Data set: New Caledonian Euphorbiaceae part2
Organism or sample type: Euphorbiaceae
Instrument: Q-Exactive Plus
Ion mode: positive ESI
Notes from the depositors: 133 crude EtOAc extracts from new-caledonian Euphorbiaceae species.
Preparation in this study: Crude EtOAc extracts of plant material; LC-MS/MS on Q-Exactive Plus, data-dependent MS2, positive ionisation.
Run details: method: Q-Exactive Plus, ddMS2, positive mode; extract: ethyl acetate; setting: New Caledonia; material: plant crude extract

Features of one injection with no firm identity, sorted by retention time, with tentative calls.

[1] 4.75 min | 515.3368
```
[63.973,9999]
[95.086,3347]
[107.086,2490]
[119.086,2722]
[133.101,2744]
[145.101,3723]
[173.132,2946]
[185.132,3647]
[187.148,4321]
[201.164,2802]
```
Low-mass fragments fit 173.132 C13H17+, 145.101 C11H13+, 119.086 C9H11+, 107.086 C8H11+, 95.086 C7H11+.

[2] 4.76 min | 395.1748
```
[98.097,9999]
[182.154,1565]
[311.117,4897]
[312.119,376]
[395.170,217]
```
Low-mass fragments fit 98.097 C6H12N+.

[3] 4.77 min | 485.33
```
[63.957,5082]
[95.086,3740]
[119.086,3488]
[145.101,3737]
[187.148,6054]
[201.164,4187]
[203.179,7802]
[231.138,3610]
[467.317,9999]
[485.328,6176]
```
Low-mass fragments fit 145.101 C11H13+, 119.086 C9H11+, 95.086 C7H11+.

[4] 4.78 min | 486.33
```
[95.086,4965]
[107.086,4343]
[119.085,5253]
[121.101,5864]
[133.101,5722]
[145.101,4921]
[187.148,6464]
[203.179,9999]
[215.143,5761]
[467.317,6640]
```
Likely formula C30H44O5 ([M+H]+, ion C30H45O5+). What was isolated is the M+1 isotope of that ion.

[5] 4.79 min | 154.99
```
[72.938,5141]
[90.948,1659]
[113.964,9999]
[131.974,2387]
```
Reads as inorganic or metal-containing ion.

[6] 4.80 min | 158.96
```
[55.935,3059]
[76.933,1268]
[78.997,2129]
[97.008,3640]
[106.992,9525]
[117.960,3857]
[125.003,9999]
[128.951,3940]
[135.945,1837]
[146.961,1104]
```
Probably not a sample metabolite as such: calcium adduct ion, CaC4H2NO2Na+.

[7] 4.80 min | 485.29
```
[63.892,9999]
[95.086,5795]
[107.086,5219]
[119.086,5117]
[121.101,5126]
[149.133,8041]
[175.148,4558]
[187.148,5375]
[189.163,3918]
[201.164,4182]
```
Low-mass fragments fit 149.133 C11H17+, 119.086 C9H11+, 107.086 C8H11+, 95.086 C7H11+.

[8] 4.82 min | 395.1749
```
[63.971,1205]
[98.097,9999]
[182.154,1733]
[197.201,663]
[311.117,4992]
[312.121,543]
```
Low-mass fragments fit 98.097 C6H12N+.

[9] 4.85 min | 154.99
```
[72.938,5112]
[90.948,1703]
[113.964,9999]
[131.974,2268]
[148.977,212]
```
Reads as inorganic or metal-containing ion.

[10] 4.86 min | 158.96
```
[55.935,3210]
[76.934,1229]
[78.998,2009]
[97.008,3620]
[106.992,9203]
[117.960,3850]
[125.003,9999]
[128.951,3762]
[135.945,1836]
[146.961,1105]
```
Probably not a sample metabolite as such: calcium adduct ion, CaC4H2NO2Na+.

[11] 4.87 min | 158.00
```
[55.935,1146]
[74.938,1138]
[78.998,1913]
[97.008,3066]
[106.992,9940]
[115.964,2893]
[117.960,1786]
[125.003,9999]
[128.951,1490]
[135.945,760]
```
Reads as inorganic or metal-containing ion. This scan alone may not settle the call.

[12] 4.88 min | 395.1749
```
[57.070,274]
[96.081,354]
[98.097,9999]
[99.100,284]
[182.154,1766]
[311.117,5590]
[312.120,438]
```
Low-mass fragments fit 98.097 C6H12N+.

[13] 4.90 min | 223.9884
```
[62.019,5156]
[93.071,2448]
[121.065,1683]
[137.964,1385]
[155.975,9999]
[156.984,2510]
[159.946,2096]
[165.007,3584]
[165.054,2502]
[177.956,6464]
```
Reads as inorganic or metal-containing ion.

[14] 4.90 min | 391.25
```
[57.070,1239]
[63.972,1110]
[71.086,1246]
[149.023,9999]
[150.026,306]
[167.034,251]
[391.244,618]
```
Low-mass fragments fit 149.023 C8H5O3+, 71.086 C5H11+, 57.070 C4H9+. Possible markers: 149.023 (phthalate).

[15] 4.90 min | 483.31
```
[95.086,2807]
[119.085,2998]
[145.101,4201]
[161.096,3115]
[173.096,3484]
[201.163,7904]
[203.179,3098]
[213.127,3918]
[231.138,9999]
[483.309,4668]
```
Low-mass fragments fit 119.085 C9H11+, 95.086 C7H11+.

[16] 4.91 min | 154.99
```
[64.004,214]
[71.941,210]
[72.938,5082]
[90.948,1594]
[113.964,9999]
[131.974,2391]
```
Reads as inorganic or metal-containing ion.

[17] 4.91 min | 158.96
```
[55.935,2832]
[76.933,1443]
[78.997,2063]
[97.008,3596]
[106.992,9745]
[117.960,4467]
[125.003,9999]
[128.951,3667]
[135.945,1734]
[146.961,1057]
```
Probably not a sample metabolite as such: calcium adduct ion, CaC4H2NO2Na+.

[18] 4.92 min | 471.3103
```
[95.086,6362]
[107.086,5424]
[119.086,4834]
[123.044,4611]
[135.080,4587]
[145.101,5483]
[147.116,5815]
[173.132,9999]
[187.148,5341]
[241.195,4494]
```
Low-mass fragments fit 173.132 C13H17+, 123.044 C7H7O2+, 119.086 C9H11+, 107.086 C8H11+, 95.086 C7H11+.

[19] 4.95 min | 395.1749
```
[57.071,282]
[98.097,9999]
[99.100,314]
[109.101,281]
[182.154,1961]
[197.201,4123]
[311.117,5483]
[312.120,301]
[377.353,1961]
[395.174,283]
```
Low-mass fragments fit 98.097 C6H12N+.

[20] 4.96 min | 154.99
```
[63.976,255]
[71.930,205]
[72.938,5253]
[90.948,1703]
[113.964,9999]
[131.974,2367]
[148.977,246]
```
Reads as inorganic or metal-containing ion.

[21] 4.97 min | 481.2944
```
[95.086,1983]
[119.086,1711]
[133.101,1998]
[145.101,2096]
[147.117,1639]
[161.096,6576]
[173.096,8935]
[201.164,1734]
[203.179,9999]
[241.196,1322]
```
Low-mass fragments fit 145.101 C11H13+, 119.086 C9H11+, 95.086 C7H11+.

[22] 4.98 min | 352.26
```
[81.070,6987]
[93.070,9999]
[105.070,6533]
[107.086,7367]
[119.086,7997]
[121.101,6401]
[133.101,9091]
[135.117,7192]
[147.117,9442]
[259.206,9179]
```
Low-mass fragments fit 147.117 C11H15+, 135.117 C10H15+, 119.086 C9H11+, 107.086 C8H11+, 105.070 C8H9+, 93.070 C7H9+, 81.070 C6H9+.

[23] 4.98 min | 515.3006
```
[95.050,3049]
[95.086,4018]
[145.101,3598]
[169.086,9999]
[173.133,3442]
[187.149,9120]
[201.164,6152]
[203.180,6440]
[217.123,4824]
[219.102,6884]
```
Low-mass fragments fit 173.133 C13H17+, 169.086 C9H13O3+, 145.101 C11H13+, 95.086 C7H11+, 95.050 C6H7O+.

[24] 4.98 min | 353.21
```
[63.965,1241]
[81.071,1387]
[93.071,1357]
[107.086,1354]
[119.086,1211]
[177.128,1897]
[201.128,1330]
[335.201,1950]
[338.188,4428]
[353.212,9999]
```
Low-mass fragments fit 119.086 C9H11+, 107.086 C8H11+, 93.071 C7H9+, 81.071 C6H9+.

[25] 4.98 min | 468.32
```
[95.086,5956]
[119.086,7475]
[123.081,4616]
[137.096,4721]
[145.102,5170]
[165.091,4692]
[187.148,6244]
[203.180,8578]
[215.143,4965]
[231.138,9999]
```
Low-mass fragments fit 165.091 C10H13O2+, 145.102 C11H13+, 137.096 C9H13O+, 123.081 C8H11O+, 119.086 C9H11+, 95.086 C7H11+.

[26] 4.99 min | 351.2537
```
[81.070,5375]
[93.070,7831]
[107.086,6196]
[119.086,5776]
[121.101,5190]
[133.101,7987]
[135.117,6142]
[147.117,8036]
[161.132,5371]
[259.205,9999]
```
Low-mass fragments fit 161.132 C12H17+, 147.117 C11H15+, 135.117 C10H15+, 119.086 C9H11+, 107.086 C8H11+, 93.070 C7H9+, 81.070 C6H9+.

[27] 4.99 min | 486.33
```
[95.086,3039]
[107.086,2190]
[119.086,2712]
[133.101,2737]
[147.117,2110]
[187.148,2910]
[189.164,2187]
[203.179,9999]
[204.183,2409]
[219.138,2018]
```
Best ion formula, uncertain: C30H45O5+. What was isolated is the M+1 isotope of that ion.

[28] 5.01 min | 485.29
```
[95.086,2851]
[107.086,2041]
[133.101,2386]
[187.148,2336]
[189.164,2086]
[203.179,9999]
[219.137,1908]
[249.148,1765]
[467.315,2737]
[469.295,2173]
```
Low-mass fragments fit 107.086 C8H11+, 95.086 C7H11+.

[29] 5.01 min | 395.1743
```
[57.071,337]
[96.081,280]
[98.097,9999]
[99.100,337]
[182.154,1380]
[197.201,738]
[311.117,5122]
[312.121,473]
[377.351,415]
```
Low-mass fragments fit 98.097 C6H12N+.

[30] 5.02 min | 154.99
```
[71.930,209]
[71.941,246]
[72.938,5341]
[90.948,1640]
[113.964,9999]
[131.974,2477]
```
Reads as inorganic or metal-containing ion.
